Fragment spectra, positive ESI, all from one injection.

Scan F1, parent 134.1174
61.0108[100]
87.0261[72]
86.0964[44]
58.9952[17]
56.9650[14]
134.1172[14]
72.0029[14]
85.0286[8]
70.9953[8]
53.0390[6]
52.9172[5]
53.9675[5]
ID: Tentative composition C6H16NO2+. Some main peaks are unassigned, so the spectrum may be mixed. RT 1.7 min.

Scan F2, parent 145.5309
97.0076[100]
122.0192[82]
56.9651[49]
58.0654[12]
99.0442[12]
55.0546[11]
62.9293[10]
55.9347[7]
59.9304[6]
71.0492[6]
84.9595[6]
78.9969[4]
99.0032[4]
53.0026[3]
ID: Unknown. RT 2.8 min.

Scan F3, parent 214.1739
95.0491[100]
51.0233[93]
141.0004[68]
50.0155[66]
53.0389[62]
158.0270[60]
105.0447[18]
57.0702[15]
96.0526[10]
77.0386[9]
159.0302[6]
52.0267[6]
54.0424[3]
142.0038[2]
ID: Unknown. RT 3.9 min.

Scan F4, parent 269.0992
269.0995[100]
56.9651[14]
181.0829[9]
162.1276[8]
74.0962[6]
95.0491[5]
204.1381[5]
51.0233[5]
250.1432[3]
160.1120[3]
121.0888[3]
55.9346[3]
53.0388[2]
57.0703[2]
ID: Tentative composition C11H18NaO6+. The call may need more than this one scan. RT 4.3 min.

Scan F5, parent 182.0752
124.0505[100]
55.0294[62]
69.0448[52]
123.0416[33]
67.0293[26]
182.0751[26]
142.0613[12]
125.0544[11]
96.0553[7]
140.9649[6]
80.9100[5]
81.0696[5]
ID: C7H9N4O2+; most likely C7H8N4O2 as [M+H]+. No structure assigned. Class: Imidazopyrimidines. The selected precursor is its M+1 isotope peak. RT 4.4 min.

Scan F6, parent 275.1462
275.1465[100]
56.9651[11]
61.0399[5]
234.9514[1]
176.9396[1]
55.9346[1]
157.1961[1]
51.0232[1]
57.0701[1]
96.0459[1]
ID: Low-mass fragments fit 57.0701 C4H9+, 51.0232 C4H3+. RT 4.7 min.

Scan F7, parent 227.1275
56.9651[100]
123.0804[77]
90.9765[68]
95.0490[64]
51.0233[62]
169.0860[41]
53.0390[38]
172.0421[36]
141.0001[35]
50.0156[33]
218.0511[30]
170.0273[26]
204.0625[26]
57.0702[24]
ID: C12H19O4+; most likely C12H18O4 as [M+H]+. No structure assigned. RT 5.3 min.
Annotated peaks: 169.0860 C9H13O3+ loss of C3H6O; 123.0804 C8H11O+ loss of C4H8O3; 95.0490 C6H7O+ loss of C6H12O3; 57.0702 C4H9+ loss of C8H10O4; 53.0390 C4H5+ loss of C8H14O4; 51.0233 C4H3+ loss of C8H16O4; 50.0156 C4H2+•

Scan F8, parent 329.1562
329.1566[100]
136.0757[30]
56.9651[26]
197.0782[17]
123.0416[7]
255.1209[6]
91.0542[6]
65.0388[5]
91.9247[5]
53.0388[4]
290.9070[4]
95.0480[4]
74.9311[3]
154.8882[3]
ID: Low-mass fragments fit 91.0542 C7H7+, 65.0388 C5H5+, 53.0388 C4H5+. RT 5.6 min.

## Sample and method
Organism: Homo sapiens
Mass spectrometer: Q Exactive
Clinical group: first episode psychosis
Material: plasma
Title: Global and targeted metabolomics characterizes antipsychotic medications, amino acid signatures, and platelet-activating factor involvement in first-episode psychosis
